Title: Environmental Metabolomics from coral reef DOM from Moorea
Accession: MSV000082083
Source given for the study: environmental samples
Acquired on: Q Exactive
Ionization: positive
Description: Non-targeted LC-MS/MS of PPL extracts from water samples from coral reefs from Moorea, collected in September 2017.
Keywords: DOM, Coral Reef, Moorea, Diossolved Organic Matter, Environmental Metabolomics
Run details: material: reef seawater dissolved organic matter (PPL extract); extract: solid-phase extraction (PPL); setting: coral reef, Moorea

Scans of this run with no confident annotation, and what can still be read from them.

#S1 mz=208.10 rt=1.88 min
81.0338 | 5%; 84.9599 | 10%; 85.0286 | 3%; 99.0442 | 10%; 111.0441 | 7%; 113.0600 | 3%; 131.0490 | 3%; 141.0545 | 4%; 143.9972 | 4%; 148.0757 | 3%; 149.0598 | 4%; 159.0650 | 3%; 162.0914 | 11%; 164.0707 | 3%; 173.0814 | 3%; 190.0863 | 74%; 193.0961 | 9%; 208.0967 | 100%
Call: No confident formula. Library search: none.

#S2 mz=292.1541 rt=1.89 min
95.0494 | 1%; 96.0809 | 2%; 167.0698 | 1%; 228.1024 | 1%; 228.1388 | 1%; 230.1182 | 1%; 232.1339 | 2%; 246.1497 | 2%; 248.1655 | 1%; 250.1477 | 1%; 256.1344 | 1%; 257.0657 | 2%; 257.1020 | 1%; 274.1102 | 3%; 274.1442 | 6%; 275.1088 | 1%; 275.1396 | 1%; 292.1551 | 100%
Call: Small ions: 96.0809 C6H10N+, 95.0494 C6H7O+. No confident formula. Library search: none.

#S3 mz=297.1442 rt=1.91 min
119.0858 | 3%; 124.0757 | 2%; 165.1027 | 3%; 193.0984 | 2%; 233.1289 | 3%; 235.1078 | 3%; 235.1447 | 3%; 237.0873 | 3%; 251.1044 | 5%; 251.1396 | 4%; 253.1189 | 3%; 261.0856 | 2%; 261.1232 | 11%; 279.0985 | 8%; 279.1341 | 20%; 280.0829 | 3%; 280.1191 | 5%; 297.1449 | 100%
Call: Small ions: 165.1027 C9H13N2O+, 124.0757 C7H10NO+, 119.0858 C9H11+. No confident formula. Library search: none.

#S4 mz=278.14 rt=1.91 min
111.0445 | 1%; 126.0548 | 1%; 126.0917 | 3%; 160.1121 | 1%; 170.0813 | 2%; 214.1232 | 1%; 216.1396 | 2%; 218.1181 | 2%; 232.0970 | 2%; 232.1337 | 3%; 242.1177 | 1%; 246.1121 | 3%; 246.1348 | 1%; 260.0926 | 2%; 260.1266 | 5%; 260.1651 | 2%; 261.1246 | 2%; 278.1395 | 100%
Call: Small ions: 170.0813 C8H12NO3+, 160.1121 C11H14N+, 126.0917 C7H12NO+, 126.0548 C6H8NO2+, 111.0445 C6H7O2+. No confident formula. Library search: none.

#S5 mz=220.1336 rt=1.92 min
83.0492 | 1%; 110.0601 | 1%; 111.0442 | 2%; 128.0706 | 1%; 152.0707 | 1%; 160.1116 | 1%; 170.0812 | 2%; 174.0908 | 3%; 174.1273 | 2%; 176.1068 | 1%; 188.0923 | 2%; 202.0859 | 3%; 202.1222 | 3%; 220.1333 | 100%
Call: Small ions: 152.0707 C8H10NO2+, 128.0706 C6H10NO2+, 111.0442 C6H7O2+, 110.0601 C6H8NO+, 83.0492 C5H7O+. No confident formula. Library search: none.

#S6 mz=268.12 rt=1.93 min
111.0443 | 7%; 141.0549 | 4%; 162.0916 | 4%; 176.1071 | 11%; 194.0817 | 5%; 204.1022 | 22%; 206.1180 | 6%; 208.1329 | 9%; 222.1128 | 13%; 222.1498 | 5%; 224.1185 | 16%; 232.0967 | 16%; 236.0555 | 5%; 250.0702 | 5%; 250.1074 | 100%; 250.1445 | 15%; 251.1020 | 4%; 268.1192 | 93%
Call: Reads as calcium adduct ion (CaC10H23NO3Na+).

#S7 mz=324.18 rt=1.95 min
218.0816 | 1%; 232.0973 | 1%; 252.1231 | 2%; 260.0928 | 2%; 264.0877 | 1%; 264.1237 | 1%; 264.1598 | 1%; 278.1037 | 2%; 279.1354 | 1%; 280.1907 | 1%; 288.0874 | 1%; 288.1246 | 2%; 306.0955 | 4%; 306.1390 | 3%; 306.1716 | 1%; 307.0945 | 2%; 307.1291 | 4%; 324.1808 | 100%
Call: No confident formula. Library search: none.

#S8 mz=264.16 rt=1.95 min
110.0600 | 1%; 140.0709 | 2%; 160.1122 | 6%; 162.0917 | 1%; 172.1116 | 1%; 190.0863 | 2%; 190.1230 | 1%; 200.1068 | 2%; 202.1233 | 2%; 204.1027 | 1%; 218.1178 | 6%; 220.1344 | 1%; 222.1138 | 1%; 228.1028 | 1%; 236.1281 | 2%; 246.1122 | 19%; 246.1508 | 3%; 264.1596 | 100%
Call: Small ions: 160.1122 C11H14N+, 140.0709 C7H10NO2+, 110.0600 C6H8NO+. No confident formula. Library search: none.
